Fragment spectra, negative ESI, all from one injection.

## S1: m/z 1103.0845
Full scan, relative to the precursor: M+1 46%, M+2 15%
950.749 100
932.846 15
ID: Tentative composition C48H31O31-. This scan alone may not settle the call. Some main peaks are unassigned, so the spectrum may be mixed. Observed at 20.7 min. Collision energy 35.

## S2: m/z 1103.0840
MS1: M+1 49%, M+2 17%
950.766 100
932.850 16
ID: Tentative composition C48H31O31-. This scan alone may not settle the call. Some main peaks are unassigned, so the spectrum may be mixed. Observed at 20.7 min. Collision energy 35.

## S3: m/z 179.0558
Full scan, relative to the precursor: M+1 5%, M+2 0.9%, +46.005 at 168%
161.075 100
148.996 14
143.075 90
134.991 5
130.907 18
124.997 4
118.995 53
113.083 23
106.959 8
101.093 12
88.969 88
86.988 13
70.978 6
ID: Tentative composition C6H11O6-. This scan alone may not settle the call. Some main peaks are unassigned, so the spectrum may be mixed. Observed at 20.8 min. Collision energy 35.

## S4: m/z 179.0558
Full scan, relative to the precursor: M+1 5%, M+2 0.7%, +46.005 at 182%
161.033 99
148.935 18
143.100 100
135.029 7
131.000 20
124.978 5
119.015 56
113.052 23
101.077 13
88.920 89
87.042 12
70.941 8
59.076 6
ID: Tentative composition C6H11O6-. This scan alone may not settle the call. Some main peaks are unassigned, so the spectrum may be mixed. Observed at 20.8 min. Collision energy 35.

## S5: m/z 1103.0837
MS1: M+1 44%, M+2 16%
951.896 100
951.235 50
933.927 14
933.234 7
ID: Tentative composition C48H31O31-. This scan alone may not settle the call. Some main peaks are unassigned, so the spectrum may be mixed. Observed at 20.7 min. Collision energy 35.

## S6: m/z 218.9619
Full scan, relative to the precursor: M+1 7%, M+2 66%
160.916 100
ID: Tentative composition C8H5Cl2O3-. This scan alone may not settle the call. Some main peaks are unassigned, so the spectrum may be mixed. Observed at 21.7 min. Collision energy 35.

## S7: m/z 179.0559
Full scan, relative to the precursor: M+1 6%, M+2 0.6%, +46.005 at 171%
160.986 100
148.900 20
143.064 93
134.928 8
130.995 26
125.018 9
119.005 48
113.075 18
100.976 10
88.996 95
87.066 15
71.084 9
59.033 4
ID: Tentative composition C6H11O6-. This scan alone may not settle the call. Some main peaks are unassigned, so the spectrum may be mixed. Observed at 20.7 min. Collision energy 35.

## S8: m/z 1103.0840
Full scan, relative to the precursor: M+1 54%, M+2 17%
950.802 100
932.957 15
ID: Tentative composition C48H31O31-. This scan alone may not settle the call. Some main peaks are unassigned, so the spectrum may be mixed. Observed at 20.8 min. Collision energy 35.

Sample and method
Listed for the study as a whole: Jatropha curcas, blank sample
Mass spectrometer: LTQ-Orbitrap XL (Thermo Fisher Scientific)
Run details: organism: Jatropha curcas; isolate: KDRI2022_SE15_JC0003; tissue: fruit; dev stage: stage 3
Study: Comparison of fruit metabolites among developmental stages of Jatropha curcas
